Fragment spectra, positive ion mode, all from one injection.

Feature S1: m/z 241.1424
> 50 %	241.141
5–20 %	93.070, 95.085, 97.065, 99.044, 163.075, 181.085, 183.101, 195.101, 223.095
Neutral losses: C2H6O to 195.101, C6H10O4 to 95.085. Low-mass fragments fit 99.044 C5H7O2+, 97.065 C6H9O+, 95.085 C7H11+, 93.070 C7H9+. Elutes at 1.6 min.

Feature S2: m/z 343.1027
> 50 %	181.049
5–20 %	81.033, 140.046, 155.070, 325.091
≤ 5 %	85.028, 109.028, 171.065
Tentatively COc1cc(C(=O)OCC2OC(O)C(O)C(O)C2O)cc(OC)c1O or a related isomer (C15H20O10, [M+H-H2O]+). (p = 0.59). Elutes at 1.6 min.
Fragment ions: 81.033 C5H5O+; 85.028 C4H5O2+; 109.028 C6H5O2+; 140.046 C7H8O3+•; 155.070 C8H11O3+; 181.049 C9H9O4+; 325.091 C15H17O8+ loss of H2O
Chance of each structure for C15H20O10 [M+H-H2O]+: COc1cc(C(=O)OCC2OC(O)C(O)C(O)C2O)cc(OC)c1O: 0.59; Benzoic acid + 1O, 2MeO, O-Hex, COc1cc(C(=O)OC2OC(CO)C(O)C(O)C2O)cc(OC)c1O: 0.05; not listed: 0.36

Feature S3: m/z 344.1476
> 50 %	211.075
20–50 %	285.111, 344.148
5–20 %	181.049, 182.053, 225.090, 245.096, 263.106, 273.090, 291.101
Tentative composition C19H22NO5+. (p = 0.84). Elutes at 1.6 min.
Fragment ions: 181.049 C9H9O4+; 211.075 C14H11O2+; 225.090 C15H13O2+; 245.096 C18H13O+ loss of CH9NO4; 263.106 C18H15O2+ loss of CH7NO3; 273.090 C19H13O2+ loss of H9NO3; 285.111 C17H17O4+ loss of C2H5NO; 291.101 C19H15O3+ loss of 2 H2O + NH3; 344.148 precursor

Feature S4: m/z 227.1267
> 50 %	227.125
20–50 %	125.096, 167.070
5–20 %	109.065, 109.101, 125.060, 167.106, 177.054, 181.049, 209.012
Neutral losses: C2H4O2 to 167.106. Low-mass fragments fit 167.070 C9H11O3+, 125.096 C8H13O+, 125.060 C7H9O2+, 109.101 C8H13+, 109.065 C7H9O+. Elutes at 1.7 min.

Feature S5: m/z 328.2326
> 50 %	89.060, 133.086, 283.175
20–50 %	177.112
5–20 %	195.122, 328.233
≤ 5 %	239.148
[M+NH4]+ of C14H30O7; best candidate, uncertain: CCOCCOCCOCCOCCOCCOCCO. Class: Organooxygen compounds. (p = 0.63). Elutes at 1.7 min.
Fragment ions: 89.060 C4H9O2+; 133.086 C6H13O3+; 177.112 C8H17O4+; 195.122 C8H19O5+; 239.148 C10H23O6+ loss of C4H11NO; 283.175 C12H27O7+ loss of C2H7N; 328.233 precursor
Chance of each structure for C14H30O7 [M+NH4]+: CCOCCOCCOCCOCCOCCOCCO: 0.63; not listed: 0.37

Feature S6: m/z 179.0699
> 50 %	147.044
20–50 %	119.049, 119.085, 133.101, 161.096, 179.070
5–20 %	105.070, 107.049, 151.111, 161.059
Tentatively Methyl 4-hydroxycinnamate, COC(=O)C=Cc1ccc(O)cc1 or a related isomer (C10H10O3, [M+H]+). (p = 0.54). Elutes at 1.7 min.
Fragment ions: 105.070 C8H9+ loss of C2H2O3; 107.049 C7H7O+ loss of C3H4O2; 119.049 C8H7O+ loss of C2H4O2; 147.044 C9H7O2+ loss of CH4O; 161.059 C10H9O2+ loss of H2O; 179.070 precursor
Chance of each structure for C10H10O3 [M+H]+: Methyl 4-hydroxycinnamate, COC(=O)C=Cc1ccc(O)cc1: 0.34; Coniferyl aldehyde, COc1cc(C=CC=O)ccc1O: 0.07; not listed: 0.59

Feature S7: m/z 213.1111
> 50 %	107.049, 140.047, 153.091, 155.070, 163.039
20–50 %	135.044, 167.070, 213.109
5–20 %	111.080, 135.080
Tentative composition C11H17O4+. A better scan would help confirm this. (p = 0.69). Elutes at 1.7 min.
Fragment ions: 107.049 C7H7O+; 111.080 C7H11O+; 135.044 C8H7O2+ loss of C3H10O2; 135.080 C9H11O+ loss of C2H6O3; 140.047 C7H8O3+•; 153.091 C9H13O2+ loss of C2H4O2; 155.070 C8H11O3+ loss of C3H6O; 167.070 C9H11O3+ loss of C2H6O; 213.109 precursor

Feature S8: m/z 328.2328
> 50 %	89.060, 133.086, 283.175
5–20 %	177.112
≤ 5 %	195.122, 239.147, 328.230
[M+NH4]+ of C14H30O7; best candidate, uncertain: CCOCCOCCOCCOCCOCCOCCO. (p = 0.63). Elutes at 1.8 min.
Fragment ions: 89.060 C4H9O2+; 133.086 C6H13O3+; 177.112 C8H17O4+; 195.122 C8H19O5+; 283.175 C12H27O7+ loss of C2H7N; 328.230 precursor
Chance of each structure for C14H30O7 [M+NH4]+: CCOCCOCCOCCOCCOCCOCCO: 0.63; not listed: 0.37

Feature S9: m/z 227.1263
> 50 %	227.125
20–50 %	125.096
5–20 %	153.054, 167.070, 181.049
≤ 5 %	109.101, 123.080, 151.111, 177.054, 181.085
Low-mass fragments fit 153.054 C8H9O3+, 151.111 C10H15O+, 125.096 C8H13O+, 123.080 C8H11O+, 109.101 C8H13+. Elutes at 1.8 min.

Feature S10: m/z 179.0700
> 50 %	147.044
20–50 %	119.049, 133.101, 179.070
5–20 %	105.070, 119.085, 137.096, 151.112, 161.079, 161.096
Tentatively Methyl 4-hydroxycinnamate, COC(=O)C=Cc1ccc(O)cc1 or a related isomer (C10H10O3, [M+H]+). (p = 0.54). Elutes at 1.8 min.
Fragment ions: 105.070 C8H9+ loss of C2H2O3; 119.049 C8H7O+ loss of C2H4O2; 147.044 C9H7O2+ loss of CH4O; 179.070 precursor
Chance of each structure for C10H10O3 [M+H]+: Methyl 4-hydroxycinnamate, COC(=O)C=Cc1ccc(O)cc1: 0.34; Coniferyl aldehyde, COc1cc(C=CC=O)ccc1O: 0.07; not listed: 0.59

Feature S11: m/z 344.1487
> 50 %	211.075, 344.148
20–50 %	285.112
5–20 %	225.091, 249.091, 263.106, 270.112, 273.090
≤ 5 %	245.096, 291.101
Tentative composition C19H22NO5+. (p = 0.84). Elutes at 1.8 min.
Fragment ions: 211.075 C14H11O2+; 225.091 C15H13O2+; 245.096 C18H13O+ loss of CH9NO4; 249.091 C17H13O2+ loss of C2H9NO3; 263.106 C18H15O2+ loss of CH7NO3; 270.112 C16H16NO3+ loss of C3H6O2; 273.090 C19H13O2+ loss of H9NO3; 285.112 C17H17O4+ loss of C2H5NO; 291.101 C19H15O3+ loss of 2 H2O + NH3; 344.148 precursor

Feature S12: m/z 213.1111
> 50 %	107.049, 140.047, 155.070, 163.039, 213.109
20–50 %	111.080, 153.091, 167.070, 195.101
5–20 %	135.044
Neutral losses: H2O to 195.101, C2H6O to 167.070, C2H4O2 to 153.091. Low-mass fragments fit 155.070 C8H11O3+, 111.080 C7H11O+, 107.049 C7H7O+. Elutes at 1.8 min.

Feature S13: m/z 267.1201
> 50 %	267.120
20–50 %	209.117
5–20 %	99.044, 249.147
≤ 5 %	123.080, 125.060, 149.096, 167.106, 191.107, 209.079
C12H20NaO5+; most likely C12H20O5 as [M+Na]+. No structure assigned. (p = 0.74). Elutes at 1.9 min.
Fragment ions: 99.044 C5H7O2+; 123.080 C8H11O+; 125.060 C7H9O2+; 149.096 C10H13O+; 167.106 C10H15O2+; 191.107 C12H15O2+ loss of H5NaO3; 209.079 C9H14NaO4+ loss of C3H6O; 209.117 C12H17O3+ loss of H3NaO2; 267.120 precursor

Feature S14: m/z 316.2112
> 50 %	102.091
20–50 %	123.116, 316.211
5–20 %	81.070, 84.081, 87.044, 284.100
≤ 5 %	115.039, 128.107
C16H30NO5+; most likely C16H29NO5 as [M+H]+. No structure assigned. (p = 0.89). Elutes at 1.9 min.
Fragment ions: 81.070 C6H9+; 84.081 C5H10N+; 87.044 C4H7O2+; 102.091 C5H12NO+; 123.116 C9H15+; 128.107 C7H14NO+; 316.211 precursor
Chance of each structure for C16H29NO5 [M+H]+: COC(=O)CCC(=O)OCCN1C(C)(C)CC(O)CC1(C)C: 0.11; CC1(C)CC(OC(=O)CCCC(=O)O)CC(C)(C)N1CCO (in silico): 0.03; COC(=O)CCC(=O)OC1CC(C)(C)N(CCO)C(C)(C)C1 (in silico): 0.03; not listed: 0.83

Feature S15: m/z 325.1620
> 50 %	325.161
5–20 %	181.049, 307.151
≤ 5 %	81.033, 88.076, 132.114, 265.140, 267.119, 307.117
C15H26NaO6+; most likely C15H26O6 as [M+Na]+. No structure assigned. (p = 0.75). Elutes at 2.0 min.
Fragment ions: 81.033 C5H5O+; 265.140 C13H22NaO4+ loss of C2H4O2; 267.119 C12H20NaO5+ loss of C3H6O; 307.151 C15H24NaO5+ loss of H2O; 325.161 precursor

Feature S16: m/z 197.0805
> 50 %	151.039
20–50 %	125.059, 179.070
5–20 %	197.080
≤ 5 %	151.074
[M+H]+ of C10H12O4; best candidate, uncertain: beta-Hydroxypropiovanillone, COc1cc(C(=O)CCO)ccc1O. (p = 0.59). Elutes at 2.0 min.
Fragment ions: 125.059 C7H9O2+ loss of C3H4O2; 151.039 C8H7O3+ loss of C2H6O; 151.074 C9H11O2+ loss of CH2O2; 179.070 C10H11O3+ loss of H2O; 197.080 precursor
Chance of each structure for C10H12O4 [M+H]+: beta-Hydroxypropiovanillone, COc1cc(C(=O)CCO)ccc1O: 0.59; 3-hydroxy-1-(3-hydroxy-4-methoxyphenyl)propan-1-one, COc1ccc(C(=O)CCO)cc1O: 0.03; not listed: 0.38

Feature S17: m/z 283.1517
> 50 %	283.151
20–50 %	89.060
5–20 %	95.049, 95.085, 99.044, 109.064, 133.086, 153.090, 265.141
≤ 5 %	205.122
C13H24NaO5+; most likely C13H24O5 as [M+Na]+. No structure assigned. A better scan would help confirm this. (p = 0.81). Elutes at 2.2 min.
Fragment ions: 89.060 C4H9O2+; 95.049 C6H7O+; 95.085 C7H11+; 99.044 C5H7O2+; 109.064 C7H9O+; 133.086 C6H13O3+; 153.090 C9H13O2+; 205.122 C13H17O2+ loss of H7NaO3; 265.141 C13H22NaO4+ loss of H2O; 283.151 precursor

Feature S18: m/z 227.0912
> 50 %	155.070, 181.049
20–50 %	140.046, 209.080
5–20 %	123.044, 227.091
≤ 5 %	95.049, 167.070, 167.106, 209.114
Tentatively COc1cc(C(=O)CCO)cc(OC)c1O or a related isomer (C11H14O5, [M+H]+). (p = 0.50). Elutes at 2.3 min.
Fragment ions: 123.044 C7H7O2+; 140.046 C7H8O3+•; 155.070 C8H11O3+ loss of C3H4O2; 167.070 C9H11O3+ loss of C2H4O2; 181.049 C9H9O4+ loss of C2H6O; 209.080 C11H13O4+ loss of H2O; 227.091 precursor
Chance of each structure for C11H14O5 [M+H]+: COc1cc(C(=O)CCO)cc(OC)c1O: 0.40; not listed: 0.60

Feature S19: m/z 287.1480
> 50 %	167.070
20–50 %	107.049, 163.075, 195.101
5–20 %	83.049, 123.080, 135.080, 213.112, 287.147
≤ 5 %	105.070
[M+H]+ of C14H22O6; best candidate, uncertain: COc1cc(CCCO)cc(OC)c1OC(CO)CO. Class: Benzene and substituted derivatives. (p = 0.66). Elutes at 2.4 min.
Fragment ions: 83.049 C5H7O+; 105.070 C8H9+; 107.049 C7H7O+; 123.080 C8H11O+; 135.080 C9H11O+; 167.070 C9H11O3+; 195.101 C11H15O3+ loss of C3H8O3; 213.112 C11H17O4+ loss of C3H6O2; 287.147 precursor
Chance of each structure for C14H22O6 [M+H]+: COc1cc(CCCO)cc(OC)c1OC(CO)CO: 0.66; not listed: 0.34

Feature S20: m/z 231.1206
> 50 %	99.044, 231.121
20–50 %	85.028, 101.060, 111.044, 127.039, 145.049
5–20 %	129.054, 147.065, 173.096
Candidate ion formulas, none certain: C9H20NaO5+ 0.17. Low-mass fragments fit 145.049 C6H9O4+, 129.054 C6H9O3+, 127.039 C6H7O3+, 111.044 C6H7O2+, 101.060 C5H9O2+, 99.044 C5H7O2+. Elutes at 2.4 min.

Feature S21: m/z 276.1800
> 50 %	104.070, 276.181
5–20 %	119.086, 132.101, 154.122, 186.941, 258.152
C13H26NO5+; most likely C13H25NO5 as [M+H]+. No structure assigned. (p = 0.81). Elutes at 2.4 min.
Fragment ions: 104.070 C4H10NO2+; 119.086 C9H11+; 132.101 C6H14NO2+; 154.122 C9H16NO+; 276.181 precursor

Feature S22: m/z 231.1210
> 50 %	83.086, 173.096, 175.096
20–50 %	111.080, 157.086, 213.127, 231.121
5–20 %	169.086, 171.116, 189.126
Low-mass fragments fit 171.116 C13H15+, 157.086 C8H13O3+, 111.080 C7H11O+, 83.086 C6H11+. Elutes at 2.5 min.

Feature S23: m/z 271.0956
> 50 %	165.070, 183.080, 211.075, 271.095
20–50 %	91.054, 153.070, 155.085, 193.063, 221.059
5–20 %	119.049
Tentatively COc1cc(C=Cc2ccc(O)c(C=O)c2)ccc1O or a related isomer (C16H14O4, [M+H]+). (p = 0.50). Elutes at 2.6 min.
Fragment ions: 91.054 C7H7+; 119.049 C8H7O+; 153.070 C12H9+; 155.085 C12H11+; 165.070 C13H9+; 183.080 C13H11O+ loss of C3H4O3; 211.075 C14H11O2+ loss of C2H4O2; 221.059 C15H9O2+ loss of CH6O2; 271.095 precursor
Chance of each structure for C16H14O4 [M+H]+: COc1cc(C=Cc2ccc(O)c(C=O)c2)ccc1O: 0.12; COc1cc(C=Cc2ccc(O)cc2)cc(C=O)c1O (in silico): 0.05; not listed: 0.83

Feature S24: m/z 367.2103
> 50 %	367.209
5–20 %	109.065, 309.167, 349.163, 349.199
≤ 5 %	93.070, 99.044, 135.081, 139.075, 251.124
C18H32NaO6+; most likely C18H32O6 as [M+Na]+. No structure assigned. (p = 0.88). Elutes at 2.7 min.
Fragment ions: 93.070 C7H9+; 99.044 C5H7O2+; 109.065 C7H9O+; 135.081 C9H11O+; 139.075 C8H11O2+; 251.124 C12H20NaO4+; 309.167 C15H26NaO5+ loss of C3H6O; 367.209 precursor

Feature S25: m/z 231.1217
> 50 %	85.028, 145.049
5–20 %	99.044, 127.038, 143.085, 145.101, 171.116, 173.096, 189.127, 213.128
Tentative composition C11H19O5+. A better scan would help confirm this. (p = 0.63). Elutes at 2.8 min.
Fragment ions: 85.028 C4H5O2+; 99.044 C5H7O2+; 127.038 C6H7O3+; 145.049 C6H9O4+ loss of C5H10O
Chance of each structure for C11H18O5 [M+H]+: 8-(oxiran-2-ylmethoxy)-8-oxooctanoic acid, O=C(O)CCCCCCC(=O)OCC1CO1: 0.13; not listed: 0.87

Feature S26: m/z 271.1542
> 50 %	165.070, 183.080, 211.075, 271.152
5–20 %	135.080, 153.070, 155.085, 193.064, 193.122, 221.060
The ion is C14H23O5+. A better scan would help confirm this. Elutes at 2.8 min.

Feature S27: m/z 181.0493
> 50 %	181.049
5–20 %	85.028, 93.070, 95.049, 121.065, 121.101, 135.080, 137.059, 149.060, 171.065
The ion is C9H9O4+. (p = 1.00). Elutes at 2.8 min.
Fragment ions: 85.028 C4H5O2+ loss of C5H4O2; 93.070 C7H9+ loss of C2O4; 95.049 C6H7O+ loss of C3H2O3; 137.059 C8H9O2+ loss of CO2; 181.049 precursor

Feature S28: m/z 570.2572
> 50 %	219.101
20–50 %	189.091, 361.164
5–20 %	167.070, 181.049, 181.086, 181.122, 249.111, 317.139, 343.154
Low-mass fragments fit 167.070 C9H11O3+. Elutes at 2.9 min.

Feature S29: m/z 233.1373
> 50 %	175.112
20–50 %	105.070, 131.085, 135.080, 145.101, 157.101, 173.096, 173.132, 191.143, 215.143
The ion is C11H21O5+. This ion alone may not settle the call. Elutes at 3.1 min.

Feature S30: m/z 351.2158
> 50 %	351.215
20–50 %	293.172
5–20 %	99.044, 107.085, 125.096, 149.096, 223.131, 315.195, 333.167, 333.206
The ion is C20H31O5+. A better scan would help confirm this. (p = 0.98). Elutes at 3.2 min.
Fragment ions: 99.044 C5H7O2+; 107.085 C8H11+; 125.096 C8H13O+; 149.096 C10H13O+; 315.195 C20H27O3+ loss of 2 H2O; 333.206 C20H29O4+ loss of H2O; 351.215 precursor

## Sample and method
Species named by the depositors: Homo sapiens
Acquired on: Q Exactive
Run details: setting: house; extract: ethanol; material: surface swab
Dataset: Homechem LCMS data
Keywords: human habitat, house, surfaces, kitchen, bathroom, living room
